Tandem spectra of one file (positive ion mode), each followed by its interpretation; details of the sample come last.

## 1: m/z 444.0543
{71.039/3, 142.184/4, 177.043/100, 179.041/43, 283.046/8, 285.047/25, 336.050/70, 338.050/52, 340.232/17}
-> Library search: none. Formula candidates: C20H14NO11+ (score 0.52, explains 84%). Top candidate: [M+NH4]+ of C20H10O11. Retention 20 s.

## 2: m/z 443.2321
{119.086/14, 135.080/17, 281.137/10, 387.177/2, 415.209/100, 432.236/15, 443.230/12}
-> Tentative composition C28H31N2O3+. This scan alone may not settle the call. Some main peaks are unassigned, so the spectrum may be mixed. Retention 33 s.

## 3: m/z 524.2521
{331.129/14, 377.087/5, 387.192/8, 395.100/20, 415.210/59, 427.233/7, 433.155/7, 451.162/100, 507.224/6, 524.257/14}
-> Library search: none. No formula scored well. Retention 55 s.

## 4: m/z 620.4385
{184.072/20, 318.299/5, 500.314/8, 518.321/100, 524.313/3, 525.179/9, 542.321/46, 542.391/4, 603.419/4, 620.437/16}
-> Tentative composition C32H62NO10+. This scan alone may not settle the call. Some main peaks are unassigned, so the spectrum may be mixed. Retention 68 s.

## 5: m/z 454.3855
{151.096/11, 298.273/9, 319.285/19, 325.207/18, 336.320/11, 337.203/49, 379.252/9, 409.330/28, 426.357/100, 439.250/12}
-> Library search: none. No formula scored well. Neutral losses: C2H4 to 426.357, C2H7N to 409.330. Retention 116 s.

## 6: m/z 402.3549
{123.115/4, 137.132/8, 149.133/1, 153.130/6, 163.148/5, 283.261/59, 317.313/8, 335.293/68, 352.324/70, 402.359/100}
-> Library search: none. No formula scored well. Low-mass fragments fit 163.148 C12H19+, 137.132 C10H17+. Retention 125 s.

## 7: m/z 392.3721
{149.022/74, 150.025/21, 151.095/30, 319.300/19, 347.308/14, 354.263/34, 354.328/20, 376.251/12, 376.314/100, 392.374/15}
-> Tentative composition C22H50NO4+. This spectrum alone may not be enough to confirm it. Some main peaks are unassigned, so the spectrum may be mixed. Retention 165 s.

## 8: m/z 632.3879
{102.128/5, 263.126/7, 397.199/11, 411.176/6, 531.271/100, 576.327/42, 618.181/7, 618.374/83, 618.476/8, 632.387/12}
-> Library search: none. No formula scored well. Neutral losses: C4H8 to 576.327. Low-mass fragments fit 102.128 C6H16N+. Retention 175 s.

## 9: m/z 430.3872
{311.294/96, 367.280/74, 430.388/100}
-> Tentative composition C25H52NO4+. (p = 0.86). Retention 187 s.
Annotated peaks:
430.388 precursor
311.294 C20H39O2+

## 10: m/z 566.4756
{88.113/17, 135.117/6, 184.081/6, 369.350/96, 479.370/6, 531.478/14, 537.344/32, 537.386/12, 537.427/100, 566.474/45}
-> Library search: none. No formula scored well. Low-mass fragments fit 135.117 C10H15+, 88.113 C5H14N+. Retention 253 s.

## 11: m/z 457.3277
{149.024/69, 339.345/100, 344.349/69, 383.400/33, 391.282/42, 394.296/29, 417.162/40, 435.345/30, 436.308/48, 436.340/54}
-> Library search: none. No formula scored well. Retention 273 s.

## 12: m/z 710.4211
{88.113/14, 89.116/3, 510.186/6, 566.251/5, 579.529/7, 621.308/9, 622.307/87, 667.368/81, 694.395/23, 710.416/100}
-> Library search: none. Formula candidates: C34H65NO12P+ (score 0.21, explains 68%). Low-mass fragments fit 88.113 C5H14N+. Retention 287 s.

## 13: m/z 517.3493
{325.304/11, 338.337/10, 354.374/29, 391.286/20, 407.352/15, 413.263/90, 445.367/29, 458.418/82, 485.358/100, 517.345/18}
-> Tentative composition C31H49O6+. Some main peaks are unassigned, so the spectrum may be mixed. Retention 306 s.

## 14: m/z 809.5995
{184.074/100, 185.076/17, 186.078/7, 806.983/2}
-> Tentatively the lipid PC 34:1;O2 (C42H82NO10P, [M+NH4]+). (p = 0.60). Retention 377 s.
Annotated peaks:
184.074 C5H15NO4P+

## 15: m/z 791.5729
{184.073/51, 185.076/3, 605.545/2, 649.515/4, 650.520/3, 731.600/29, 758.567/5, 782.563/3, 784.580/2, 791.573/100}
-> Likely the lipid PC O-38:7 (C46H80NO7P, [M+H]+). The selected precursor is its M+1 isotope peak. (p = 0.90). Retention 397 s.

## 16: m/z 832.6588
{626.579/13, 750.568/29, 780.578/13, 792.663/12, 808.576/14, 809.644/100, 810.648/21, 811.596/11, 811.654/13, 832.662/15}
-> Tentative composition C48H91NNaO8+. This ion alone may not settle the call. Some main peaks are unassigned, so the spectrum may be mixed. Retention 476 s.

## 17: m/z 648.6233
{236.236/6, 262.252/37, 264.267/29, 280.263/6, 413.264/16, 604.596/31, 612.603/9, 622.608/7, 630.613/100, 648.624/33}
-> Tentatively the lipid Cer 42:2;O2 (C42H81NO3, [M+H]+). (p = 0.52). Retention 520 s.
Annotated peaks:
648.624 precursor
630.613 C42H80NO2+ (H2O lost)
622.608 C40H80NO3+ (C2H2 lost)
612.603 C42H78NO+ (2 H2O lost)
280.263 C18H34NO+
264.267 C18H34N+
262.252 C18H32N+
236.236 C16H30N+

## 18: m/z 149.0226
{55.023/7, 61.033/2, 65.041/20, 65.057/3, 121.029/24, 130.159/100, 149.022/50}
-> The ion is C8H5O3+. This scan alone may not settle the call. Some main peaks are unassigned, so the spectrum may be mixed. Retention 530 s.

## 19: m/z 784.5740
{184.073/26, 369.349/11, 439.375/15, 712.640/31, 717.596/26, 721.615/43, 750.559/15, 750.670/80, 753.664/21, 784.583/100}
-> Tentative composition C44H81NO8P+. The selected precursor is its M+2 isotope peak. Retention 573 s.

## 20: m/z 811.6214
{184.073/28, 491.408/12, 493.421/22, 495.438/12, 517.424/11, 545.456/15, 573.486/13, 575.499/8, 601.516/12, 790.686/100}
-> Tentative composition C49H88KO6+. This ion alone may not settle the call. (p = 0.65). Retention 580 s.
Annotated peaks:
601.516 C39H69O4+
575.499 C37H67O4+
573.486 C37H65O4+
545.456 C35H61O4+
517.424 C33H57O4+
495.438 C31H59O4+
493.421 C31H57O4+
491.408 C31H55O4+
184.073 C9H12O4+•

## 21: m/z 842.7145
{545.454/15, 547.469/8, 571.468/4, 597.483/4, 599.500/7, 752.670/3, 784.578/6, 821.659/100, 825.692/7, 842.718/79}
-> The ion is C53H96NO6+. Some main peaks are unassigned, so the spectrum may be mixed. Retention 583 s.

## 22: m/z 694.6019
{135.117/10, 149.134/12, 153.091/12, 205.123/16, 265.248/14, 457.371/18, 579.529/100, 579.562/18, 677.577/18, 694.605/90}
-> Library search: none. No formula scored well. Neutral losses: NH3 to 677.577. Low-mass fragments fit 135.117 C10H15+. Retention 608 s.

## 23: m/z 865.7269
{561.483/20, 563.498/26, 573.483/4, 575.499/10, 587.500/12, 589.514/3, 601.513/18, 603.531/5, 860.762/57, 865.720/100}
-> The ion is C54H98NaO6+. Likely class: Glycerolipids. This ion alone may not settle the call. (p = 0.93). Retention 621 s.
Annotated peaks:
865.720 precursor
563.498 C34H68NaO4+

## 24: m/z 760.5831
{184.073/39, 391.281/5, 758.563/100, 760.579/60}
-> The ion is C42H83NO8P+. Retention 666 s.

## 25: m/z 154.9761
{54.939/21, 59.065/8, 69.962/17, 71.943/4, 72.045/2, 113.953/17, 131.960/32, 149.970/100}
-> Likely inorganic or metal-containing ion. (p = 0.80). Retention 972 s.

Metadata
Organism or sample type: Homo sapiens
Material: plasma
Study: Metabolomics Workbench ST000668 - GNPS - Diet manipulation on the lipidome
Keywords: Metabolomics Workbench, ST000668, MS analysis
Accession: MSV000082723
